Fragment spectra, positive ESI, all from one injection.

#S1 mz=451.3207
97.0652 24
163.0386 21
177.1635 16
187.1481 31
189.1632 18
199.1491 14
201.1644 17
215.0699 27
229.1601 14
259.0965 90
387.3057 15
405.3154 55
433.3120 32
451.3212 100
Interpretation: Ion formula C30H43O3+; adduct and structure open. tR 330 s.
Peaks:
  451.3212 = C30H43O3+ precursor
  433.3120 = C30H41O2+ loss of H2O
  405.3154 = C29H41O+ loss of CH2O2
  387.3057 = C29H39+ loss of CH2O2 + H2O
  229.1601 = C16H21O+
  215.0699 = C13H11O3+
  201.1644 = C15H21+
  199.1491 = C15H19+
  189.1632 = C14H21+
  187.1481 = C14H19+
  177.1635 = C13H21+
  163.0386 = C9H7O3+
  97.0652 = C6H9O+
Structure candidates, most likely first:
  Dysolenticin B, CC(C)=CC1C=C(C2CCC3(C)C4=CCC5C(C)(C)C(=O)CCC5(C)C4CCC23C)C(=O)O1 as [M+H]+ 0.30
  Liquidambaric lactone, CC1(C)CCC23CCC4(C)C5(C)CCC6C(C)(C)C(=O)CCC6(C)C5C5OC5C4(OC2=O)C3C1 as [M+H-H2O]+ 0.04
  not listed 0.66

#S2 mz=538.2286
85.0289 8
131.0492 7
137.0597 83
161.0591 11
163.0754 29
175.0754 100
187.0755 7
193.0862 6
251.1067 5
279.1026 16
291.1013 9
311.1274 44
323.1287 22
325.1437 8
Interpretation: [M+NH4]+ of C26H32O11; a weak lead is COc1cc(C2Oc3c(OC)cc(C=CCO)cc3C2COC2OC(CO)C(O)C(O)C2O)ccc1O or something close to it. Likely class: 2-arylbenzofuran flavonoids. tR 286 s.
Peaks:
  325.1437 = C20H21O4+
  311.1274 = C19H19O4+
  291.1013 = C19H15O3+
  279.1026 = C18H15O3+
  251.1067 = C17H15O2+
  193.0862 = C11H13O3+
  187.0755 = C12H11O2+
  175.0754 = C11H11O2+
  163.0754 = C10H11O2+
  161.0591 = C10H9O2+
  137.0597 = C8H9O2+
  131.0492 = C9H7O+
  85.0289 = C4H5O2+
Structure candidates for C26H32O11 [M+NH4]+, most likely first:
  Dehydrodiconiferyl alcohol 4-O-beta-D-glucopyranoside, COc1cc(C2Oc3c(OC)cc(C=CCO)cc3C2CO)ccc1OC1OC(CO)C(O)C(O)C1O 0.30
  COc1cc(C2Oc3c(OC)cc(C=CCO)cc3C2COC2OC(CO)C(O)C(O)C2O)ccc1O 0.05
  COc1cc(C2Oc3c(OC)cc(C=CCOC4OC(CO)C(O)C(O)C4O)cc3C2CO)ccc1O 0.05
  not listed 0.60

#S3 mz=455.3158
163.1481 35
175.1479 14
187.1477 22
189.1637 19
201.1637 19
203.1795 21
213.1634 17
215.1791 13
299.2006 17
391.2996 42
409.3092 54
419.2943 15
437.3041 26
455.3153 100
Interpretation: Ion formula C29H43O4+; adduct and structure open. tR 321 s.
Peaks:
  455.3153 = C29H43O4+ precursor
  419.2943 = C29H39O2+ loss of 2 H2O
  391.2996 = C28H39O+ loss of CH2O2 + H2O
  299.2006 = C20H27O2+
  215.1791 = C16H23+
  213.1634 = C16H21+
  203.1795 = C15H23+
  201.1637 = C15H21+
  189.1637 = C14H21+
  187.1477 = C14H19+
  175.1479 = C13H19+
  163.1481 = C12H19+

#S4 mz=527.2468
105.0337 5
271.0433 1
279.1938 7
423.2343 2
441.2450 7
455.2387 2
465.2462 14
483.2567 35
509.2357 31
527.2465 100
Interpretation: Likely formula C24H40O11 ([M+Na]+, ion C24H40NaO11+). tR 332 s.
Peaks:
  527.2465 = C24H40NaO11+ precursor
  509.2357 = C24H38NaO10+ loss of H2O
  483.2567 = C23H40NaO9+ loss of CO2
  465.2462 = C23H38NaO8+ loss of CH2O3
  279.1938 = C15H28NaO3+
  271.0433 = C9H12NaO8+
  105.0337 = C7H5O+

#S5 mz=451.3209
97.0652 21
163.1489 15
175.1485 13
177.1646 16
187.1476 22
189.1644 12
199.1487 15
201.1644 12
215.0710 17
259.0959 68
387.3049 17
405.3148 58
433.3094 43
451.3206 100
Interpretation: Ion formula C30H43O3+; adduct and structure open. tR 321 s.
Peaks:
  451.3206 = C30H43O3+ precursor
  433.3094 = C30H41O2+ loss of H2O
  405.3148 = C29H41O+ loss of CH2O2
  387.3049 = C29H39+ loss of CH2O2 + H2O
  215.0710 = C13H11O3+
  201.1644 = C15H21+
  199.1487 = C15H19+
  189.1644 = C14H21+
  187.1476 = C14H19+
  177.1646 = C13H21+
  175.1485 = C13H19+
  163.1489 = C12H19+
  97.0652 = C6H9O+
Structure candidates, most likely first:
  Dysolenticin B, CC(C)=CC1C=C(C2CCC3(C)C4=CCC5C(C)(C)C(=O)CCC5(C)C4CCC23C)C(=O)O1 as [M+H]+ 0.30
  Liquidambaric lactone, CC1(C)CCC23CCC4(C)C5(C)CCC6C(C)(C)C(=O)CCC6(C)C5C5OC5C4(OC2=O)C3C1 as [M+H-H2O]+ 0.04
  not listed 0.66

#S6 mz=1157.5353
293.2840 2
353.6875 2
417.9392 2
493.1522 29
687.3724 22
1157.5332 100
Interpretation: [M+Na]+ of C54H86O25; a weak lead is CC1OC(OC2C(OC3C(OC4C(O)CC5(C)C(CCC6(C)C5CC=C5C7CC(C)(C)CCC7(C(=O)OC7OC(CO)C(O)C(O)C7O)CCC56C)C4(C)C(=O)O)OC(CO)C(O)C3O)OC(CO)C(O)C2O)C(O)C(O)C1O or something close to it. Likely class: Prenol lipids. tR 298 s.
Peaks:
  1157.5332 = C54H86NaO25+ precursor
  687.3724 = C36H56NaO11+
  493.1522 = C18H30NaO14+
  293.2840 = C20H37O+
Structure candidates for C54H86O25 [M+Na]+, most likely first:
  CC1OC(OC2C(OC3C(OC4C(O)CC5(C)C(CCC6(C)C5CC=C5C7CC(C)(C)CCC7(C(=O)OC7OC(CO)C(O)C(O)C7O)CCC56C)C4(C)C(=O)O)OC(CO)C(O)C3O)OC(CO)C(O)C2O)C(O)C(O)C1O 0.14
  Glanduloside A, CC1(C)CCC2(C(=O)OC3OC(COC4OC(CO)C(O)C(O)C4O)C(O)C(OC4OC(CO)C(O)C(O)C4O)C3O)CCC3(C)C(=CCC4C5(C)CCC(O)C(C)(C(=O)OC6OC(CO)C(O)C(O)C6O)C5CCC43C)C2C1 0.06
  CC1OC(OC2C(CO)OC(OCC3OC(OC(=O)C45CCC(C)(C)CC4C4=CCC6C7(C)CC(O)C(O)C(C)(C(=O)O)C7CCC6(C)C4(C)CC5)C(OC4OC(CO)C(O)C(O)C4O)C(O)C3O)C(O)C2O)C(O)C(O)C1O 0.06
  vaccaroid A, CC1(C)CCC2(C(=O)OC3OC(COC4OC(CO)C(O)C(O)C4OC4OC(CO)C(O)C(O)C4O)C(O)C(OC4OC(CO)C(O)C(O)C4O)C3O)CCC3(C)C(=CCC4C5(C)CCC(O)C(C)(C(=O)O)C5CCC43C)C2C1 0.05
  CC1OC(OC2C(O)C(CO)OC(OC3C(OC4C(O)CC5(C)C(CCC6(C)C5CC=C5C7CC(C)(C)CCC7(C(=O)O)CCC56C)C4(C)C(=O)O)OC(CO)C(O)C3O)C2OC2OC(CO)C(O)C(O)C2O)C(O)C(O)C1O 0.04
  not listed 0.65

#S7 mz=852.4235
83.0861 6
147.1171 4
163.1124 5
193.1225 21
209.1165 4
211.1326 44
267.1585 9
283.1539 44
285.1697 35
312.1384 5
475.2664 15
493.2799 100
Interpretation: Likely formula C39H62O19 ([M+NH4]+, ion C39H66NO19+). tR 351 s.
Peaks:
  493.2799 = C27H41O8+
  312.1384 = C22H18NO+
  285.1697 = C15H25O5+
  283.1539 = C15H23O5+
  211.1326 = C12H19O3+
  193.1225 = C12H17O2+
  163.1124 = C11H15O+
  147.1171 = C11H15+
  83.0861 = C6H11+

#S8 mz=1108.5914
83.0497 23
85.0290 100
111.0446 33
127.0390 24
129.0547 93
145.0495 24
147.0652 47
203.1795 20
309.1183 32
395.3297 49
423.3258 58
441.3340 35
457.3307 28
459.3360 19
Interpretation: [M+NH4]+ of C53H86O23; a weak lead is CC1OC(OC2C(CO)OC(OCC3OC(OC(=O)C45CCC(C)(C)CC4C4=CCC6C7(C)CC(O)C(OC8OCC(O)C(O)C8O)C(C)(CO)C7CCC6(C)C4(C)CC5)C(O)C(O)C3O)C(O)C2O)C(O)C(O)C1O or something close to it. Likely class: Prenol lipids. tR 313 s.
Peaks:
  459.3360 = C28H45NO4+•
  457.3307 = C29H45O4+
  423.3258 = C29H43O2+
  309.1183 = C12H21O9+
  203.1795 = C15H23+
  147.0652 = C6H11O4+
  145.0495 = C6H9O4+
  129.0547 = C6H9O3+
  127.0390 = C6H7O3+
  111.0446 = C6H7O2+
  85.0290 = C4H5O2+
  83.0497 = C5H7O+

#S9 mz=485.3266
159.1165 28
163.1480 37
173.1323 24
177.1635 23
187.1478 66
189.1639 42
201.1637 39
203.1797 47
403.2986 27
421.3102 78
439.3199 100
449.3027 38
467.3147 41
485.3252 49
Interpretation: Ion formula C30H45O5+; adduct and structure open. Likely class: Prenol lipids. tR 297 s.
Peaks:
  485.3252 = C30H45O5+ precursor
  421.3102 = C29H41O2+ loss of CH2O2 + H2O
  203.1797 = C15H23+
  201.1637 = C15H21+
  189.1639 = C14H21+
  187.1478 = C14H19+
  177.1635 = C13H21+
  173.1323 = C13H17+
  163.1480 = C12H19+
  159.1165 = C12H15+

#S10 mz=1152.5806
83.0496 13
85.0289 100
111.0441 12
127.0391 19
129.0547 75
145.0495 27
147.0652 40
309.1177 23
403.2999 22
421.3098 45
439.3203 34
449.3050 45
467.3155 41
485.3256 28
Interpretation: [M+NH4]+ of C54H86O25; a weak lead is CC1OC(OC2C(OC3C(OC4C(O)CC5(C)C(CCC6(C)C5CC=C5C7CC(C)(C)CCC7(C(=O)OC7OC(CO)C(O)C(O)C7O)CCC56C)C4(C)C(=O)O)OC(CO)C(O)C3O)OC(CO)C(O)C2O)C(O)C(O)C1O or something close to it. Likely class: Prenol lipids. tR 297 s.
Peaks:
  485.3256 = C30H45O5+
  467.3155 = C30H43O4+
  449.3050 = C30H41O3+
  439.3203 = C29H43O3+
  421.3098 = C29H41O2+
  403.2999 = C29H39O+
  309.1177 = C12H21O9+
  147.0652 = C6H11O4+
  145.0495 = C6H9O4+
  129.0547 = C6H9O3+
  127.0391 = C6H7O3+
  111.0441 = C6H7O2+
  85.0289 = C4H5O2+
  83.0496 = C5H7O+

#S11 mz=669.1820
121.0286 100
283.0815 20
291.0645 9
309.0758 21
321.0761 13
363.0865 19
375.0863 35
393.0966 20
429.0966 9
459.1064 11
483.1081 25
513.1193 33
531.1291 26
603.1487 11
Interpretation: Formula candidates: C34H29N4O11+ (100% of fragment height). tR 291 s.

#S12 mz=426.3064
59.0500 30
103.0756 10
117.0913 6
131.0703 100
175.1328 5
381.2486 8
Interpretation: Ion formula probably C20H44NO8+. tR 348 s.
Peaks:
  381.2486 = C18H37O8+ loss of C2H7N
  175.1328 = C9H19O3+
  131.0703 = C6H11O3+
  117.0913 = C6H13O2+
  103.0756 = C5H11O2+
  59.0500 = C3H7O+

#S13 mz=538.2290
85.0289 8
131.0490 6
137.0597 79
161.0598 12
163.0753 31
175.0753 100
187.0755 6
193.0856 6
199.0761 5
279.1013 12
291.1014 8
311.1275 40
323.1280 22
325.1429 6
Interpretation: [M+NH4]+ of C26H32O11; a weak lead is COc1cc(C2Oc3c(OC)cc(C=CCO)cc3C2COC2OC(CO)C(O)C(O)C2O)ccc1O or something close to it. Likely class: 2-arylbenzofuran flavonoids. tR 285 s.
Peaks:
  325.1429 = C20H21O4+
  311.1275 = C19H19O4+
  291.1014 = C19H15O3+
  279.1013 = C18H15O3+
  199.0761 = C13H11O2+
  193.0856 = C11H13O3+
  187.0755 = C12H11O2+
  175.0753 = C11H11O2+
  163.0753 = C10H11O2+
  161.0598 = C10H9O2+
  137.0597 = C8H9O2+
  131.0490 = C9H7O+
  85.0289 = C4H5O2+
Structure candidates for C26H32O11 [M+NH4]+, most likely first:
  Dehydrodiconiferyl alcohol 4-O-beta-D-glucopyranoside, COc1cc(C2Oc3c(OC)cc(C=CCO)cc3C2CO)ccc1OC1OC(CO)C(O)C(O)C1O 0.30
  COc1cc(C2Oc3c(OC)cc(C=CCO)cc3C2COC2OC(CO)C(O)C(O)C2O)ccc1O 0.05
  COc1cc(C2Oc3c(OC)cc(C=CCOC4OC(CO)C(O)C(O)C4O)cc3C2CO)ccc1O 0.05
  not listed 0.60

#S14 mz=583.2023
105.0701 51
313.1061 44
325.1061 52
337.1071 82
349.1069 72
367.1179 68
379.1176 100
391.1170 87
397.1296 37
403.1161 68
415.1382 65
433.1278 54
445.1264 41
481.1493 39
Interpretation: [M+H]+ of C27H34O14, probably O=C(CCc1ccccc1)c1c(O)c(C2OC(CO)C(O)C(O)C2O)c(O)c(C2OC(CO)C(O)C(O)C2O)c1O. tR 309 s.

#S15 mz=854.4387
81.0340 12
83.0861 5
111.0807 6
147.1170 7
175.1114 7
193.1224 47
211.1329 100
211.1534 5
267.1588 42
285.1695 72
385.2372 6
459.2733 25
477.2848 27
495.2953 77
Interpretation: Ion formula probably C39H68NO19+. tR 332 s.
Peaks:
  495.2953 = C27H43O8+
  477.2848 = C27H41O7+
  385.2372 = C24H33O4+
  285.1695 = C15H25O5+
  267.1588 = C15H23O4+
  211.1329 = C12H19O3+
  193.1224 = C12H17O2+
  175.1114 = C12H15O+
  147.1170 = C11H15+
  111.0807 = C7H11O+
  83.0861 = C6H11+
  81.0340 = C5H5O+

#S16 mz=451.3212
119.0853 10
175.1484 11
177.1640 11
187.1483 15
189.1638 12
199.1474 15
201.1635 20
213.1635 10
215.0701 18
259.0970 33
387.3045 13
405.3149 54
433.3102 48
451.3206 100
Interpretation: Tentatively Dysolenticin B, CC(C)=CC1C=C(C2CCC3(C)C4=CCC5C(C)(C)C(=O)CCC5(C)C4CCC23C)C(=O)O1 (C30H42O3, [M+H]+). Likely class: Prenol lipids. tR 290 s.
Peaks:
  451.3206 = C30H43O3+ precursor
  433.3102 = C30H41O2+ loss of H2O
  405.3149 = C29H41O+ loss of CH2O2
  387.3045 = C29H39+ loss of CH2O2 + H2O
  215.0701 = C13H11O3+
  213.1635 = C16H21+
  201.1635 = C15H21+
  189.1638 = C14H21+
  187.1483 = C14H19+
  177.1640 = C13H21+
  175.1484 = C13H19+
  119.0853 = C9H11+
Structure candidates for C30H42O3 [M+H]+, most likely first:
  Dysolenticin B, CC(C)=CC1C=C(C2CCC3(C)C4=CCC5C(C)(C)C(=O)CCC5(C)C4CCC23C)C(=O)O1 0.68
  not listed 0.32

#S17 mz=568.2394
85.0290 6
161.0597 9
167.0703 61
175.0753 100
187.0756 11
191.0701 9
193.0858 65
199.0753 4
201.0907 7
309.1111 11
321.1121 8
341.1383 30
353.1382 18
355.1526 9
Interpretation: [M+NH4]+ of C27H34O12; a weak lead is COc1cc(C2Oc3c(OC)cc(C=CCO)cc3C2COC2OC(CO)C(O)C(O)C2O)cc(OC)c1O or something close to it. Likely class: 2-arylbenzofuran flavonoids. tR 282 s.
Peaks:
  341.1383 = C20H21O5+
  201.0907 = C13H13O2+
  199.0753 = C13H11O2+
  193.0858 = C11H13O3+
  191.0701 = C11H11O3+
  187.0756 = C12H11O2+
  175.0753 = C11H11O2+
  167.0703 = C9H11O3+
  161.0597 = C10H9O2+
  85.0290 = C4H5O2+

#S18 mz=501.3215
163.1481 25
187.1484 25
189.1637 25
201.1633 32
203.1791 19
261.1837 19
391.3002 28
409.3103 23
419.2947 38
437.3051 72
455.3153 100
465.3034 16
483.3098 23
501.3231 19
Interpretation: Likely formula C30H44O6 ([M+H]+, ion C30H45O6+). tR 327 s.
Peaks:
  501.3231 = C30H45O6+ precursor
  483.3098 = C30H43O5+ loss of H2O
  455.3153 = C29H43O4+ loss of CH2O2
  437.3051 = C29H41O3+ loss of CH2O2 + H2O
  419.2947 = C29H39O2+ loss of CH6O4
  409.3103 = C28H41O2+ loss of C2H4O4
  391.3002 = C28H39O+
  203.1791 = C15H23+
  201.1633 = C15H21+
  189.1637 = C14H21+
  187.1484 = C14H19+
  163.1481 = C12H19+

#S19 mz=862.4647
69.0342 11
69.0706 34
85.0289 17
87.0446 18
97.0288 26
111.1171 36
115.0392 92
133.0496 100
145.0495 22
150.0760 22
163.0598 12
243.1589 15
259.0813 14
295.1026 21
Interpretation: Ion formula probably C38H72NO20+. tR 310 s.
Peaks:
  295.1026 = C11H19O9+
  259.0813 = C11H15O7+
  243.1589 = C13H23O4+
  163.0598 = C6H11O5+
  150.0760 = C5H12NO4+
  145.0495 = C6H9O4+
  133.0496 = C5H9O4+
  115.0392 = C5H7O3+
  111.1171 = C8H15+
  97.0288 = C5H5O2+
  87.0446 = C4H7O2+
  85.0289 = C4H5O2+
  69.0706 = C5H9+
  69.0342 = C4H5O+

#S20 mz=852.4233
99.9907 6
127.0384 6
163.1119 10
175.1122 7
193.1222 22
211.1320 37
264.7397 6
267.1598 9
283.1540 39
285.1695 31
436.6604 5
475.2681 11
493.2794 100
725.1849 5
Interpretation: Ion formula probably C39H66NO19+. tR 350 s.
Peaks:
  493.2794 = C27H41O8+
  285.1695 = C15H25O5+
  283.1540 = C15H23O5+
  267.1598 = C15H23O4+
  193.1222 = C12H17O2+
  175.1122 = C12H15O+
  163.1119 = C11H15O+
  127.0384 = C6H7O3+

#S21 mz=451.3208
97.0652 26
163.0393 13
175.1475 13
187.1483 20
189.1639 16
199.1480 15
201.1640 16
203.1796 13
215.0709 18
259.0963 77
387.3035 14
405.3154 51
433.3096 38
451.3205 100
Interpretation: Ion formula C30H43O3+; adduct and structure open. tR 325 s.
Peaks:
  451.3205 = C30H43O3+ precursor
  433.3096 = C30H41O2+ loss of H2O
  405.3154 = C29H41O+ loss of CH2O2
  215.0709 = C13H11O3+
  203.1796 = C15H23+
  201.1640 = C15H21+
  199.1480 = C15H19+
  189.1639 = C14H21+
  187.1483 = C14H19+
  175.1475 = C13H19+
  163.0393 = C9H7O3+
  97.0652 = C6H9O+
Structure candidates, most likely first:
  Dysolenticin B, CC(C)=CC1C=C(C2CCC3(C)C4=CCC5C(C)(C)C(=O)CCC5(C)C4CCC23C)C(=O)O1 as [M+H]+ 0.30
  Liquidambaric lactone, CC1(C)CCC23CCC4(C)C5(C)CCC6C(C)(C)C(=O)CCC6(C)C5C5OC5C4(OC2=O)C3C1 as [M+H-H2O]+ 0.04
  not listed 0.66

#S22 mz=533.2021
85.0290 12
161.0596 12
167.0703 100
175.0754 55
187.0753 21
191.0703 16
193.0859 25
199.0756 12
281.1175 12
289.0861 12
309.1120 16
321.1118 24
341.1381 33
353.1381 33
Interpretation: [M+H-H2O]+ of C27H34O12; a weak lead is COc1cc(C2Oc3c(OC)cc(C=CCO)cc3C2COC2OC(CO)C(O)C(O)C2O)cc(OC)c1O or something close to it. Likely class: 2-arylbenzofuran flavonoids. tR 282 s.
Peaks:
  353.1381 = C21H21O5+
  341.1381 = C20H21O5+
  321.1118 = C20H17O4+
  309.1120 = C19H17O4+
  289.0861 = C19H13O3+
  281.1175 = C18H17O3+
  199.0756 = C13H11O2+
  193.0859 = C11H13O3+
  191.0703 = C11H11O3+
  187.0753 = C12H11O2+
  175.0754 = C11H11O2+
  167.0703 = C9H11O3+
  161.0596 = C10H9O2+
  85.0290 = C4H5O2+

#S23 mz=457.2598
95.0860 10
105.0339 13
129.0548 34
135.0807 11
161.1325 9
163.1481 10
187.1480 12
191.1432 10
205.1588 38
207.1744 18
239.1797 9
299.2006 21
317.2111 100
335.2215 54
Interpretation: Likely formula C27H36O6 ([M+H]+, ion C27H37O6+). tR 288 s.
Peaks:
  335.2215 = C20H31O4+
  317.2111 = C20H29O3+
  299.2006 = C20H27O2+
  239.1797 = C18H23+
  207.1744 = C14H23O+
  205.1588 = C14H21O+
  191.1432 = C13H19O+
  187.1480 = C14H19+
  163.1481 = C12H19+
  161.1325 = C12H17+
  135.0807 = C9H11O+
  129.0548 = C6H9O3+
  105.0339 = C7H5O+
  95.0860 = C7H11+

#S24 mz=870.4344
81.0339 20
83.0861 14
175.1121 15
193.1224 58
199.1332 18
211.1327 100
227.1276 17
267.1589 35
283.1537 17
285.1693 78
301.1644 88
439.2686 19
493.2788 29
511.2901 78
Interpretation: Ion formula probably C39H68NO20+. tR 341 s.
Peaks:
  511.2901 = C27H43O9+
  493.2788 = C27H41O8+
  439.2686 = C24H39O7+
  301.1644 = C15H25O6+
  285.1693 = C15H25O5+
  283.1537 = C15H23O5+
  267.1589 = C15H23O4+
  227.1276 = C12H19O4+
  211.1327 = C12H19O3+
  199.1332 = C11H19O3+
  193.1224 = C12H17O2+
  175.1121 = C12H15O+
  83.0861 = C6H11+
  81.0339 = C5H5O+

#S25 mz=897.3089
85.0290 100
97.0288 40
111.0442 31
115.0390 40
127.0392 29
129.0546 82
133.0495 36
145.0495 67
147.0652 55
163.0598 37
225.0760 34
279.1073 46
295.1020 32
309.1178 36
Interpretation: Ion formula probably C34H57O27+. tR 327 s.
Peaks:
  309.1178 = C12H21O9+
  295.1020 = C11H19O9+
  279.1073 = C11H19O8+
  225.0760 = C11H13O5+
  163.0598 = C6H11O5+
  147.0652 = C6H11O4+
  145.0495 = C6H9O4+
  133.0495 = C5H9O4+
  129.0546 = C6H9O3+
  127.0392 = C6H7O3+
  115.0390 = C5H7O3+
  111.0442 = C6H7O2+
  97.0288 = C5H5O2+
  85.0290 = C4H5O2+

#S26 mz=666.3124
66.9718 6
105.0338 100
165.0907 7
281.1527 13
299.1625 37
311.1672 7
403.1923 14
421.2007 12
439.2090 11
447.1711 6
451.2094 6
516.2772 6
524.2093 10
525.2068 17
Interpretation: Ion formula probably C33H48NO13+. This scan alone may not settle the call. tR 319 s.

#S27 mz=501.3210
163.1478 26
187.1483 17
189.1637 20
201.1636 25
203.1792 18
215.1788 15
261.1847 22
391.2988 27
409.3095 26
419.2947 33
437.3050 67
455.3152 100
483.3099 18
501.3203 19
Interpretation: Likely formula C30H44O6 ([M+H]+, ion C30H45O6+). tR 329 s.
Peaks:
  501.3203 = C30H45O6+ precursor
  483.3099 = C30H43O5+ loss of H2O
  455.3152 = C29H43O4+ loss of CH2O2
  437.3050 = C29H41O3+ loss of CH2O2 + H2O
  419.2947 = C29H39O2+ loss of CH6O4
  409.3095 = C28H41O2+ loss of C2H4O4
  261.1847 = C17H25O2+
  203.1792 = C15H23+
  201.1636 = C15H21+
  189.1637 = C14H21+
  187.1483 = C14H19+
  163.1478 = C12H19+

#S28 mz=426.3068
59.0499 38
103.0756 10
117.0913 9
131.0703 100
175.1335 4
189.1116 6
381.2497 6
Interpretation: Ion formula probably C20H44NO8+. tR 351 s.
Peaks:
  381.2497 = C18H37O8+ loss of C2H7N
  189.1116 = C9H17O4+
  175.1335 = C9H19O3+
  131.0703 = C6H11O3+
  117.0913 = C6H13O2+
  103.0756 = C5H11O2+
  59.0499 = C3H7O+

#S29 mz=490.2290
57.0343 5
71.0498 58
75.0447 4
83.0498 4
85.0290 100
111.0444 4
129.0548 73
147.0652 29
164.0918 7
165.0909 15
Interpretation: [M+NH4]+ of C22H32O11; a weak lead is Eugenol rutinoside, C=CCc1ccc(OC2OC(COC3OC(C)C(O)C(O)C3O)C(O)C(O)C2O)c(OC)c1 or something close to it. tR 290 s.
Peaks:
  165.0909 = C10H13O2+
  164.0918 = C6H14NO4+
  147.0652 = C6H11O4+
  129.0548 = C6H9O3+
  111.0444 = C6H7O2+
  85.0290 = C4H5O2+
  83.0498 = C5H7O+
  75.0447 = C3H7O2+
  71.0498 = C4H7O+
  57.0343 = C3H5O+
Structure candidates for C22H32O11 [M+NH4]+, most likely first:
  Eugenol rutinoside, C=CCc1ccc(OC2OC(COC3OC(C)C(O)C(O)C3O)C(O)C(O)C2O)c(OC)c1 0.35
  not listed 0.65

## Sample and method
Source: Holmskioldia sanguinea
Acquired on: Orbitrap Fusion
Setting: botanical garden, adult live plants
Material: leaf
Dataset: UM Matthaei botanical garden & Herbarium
Tags: Plant peptides
Accession: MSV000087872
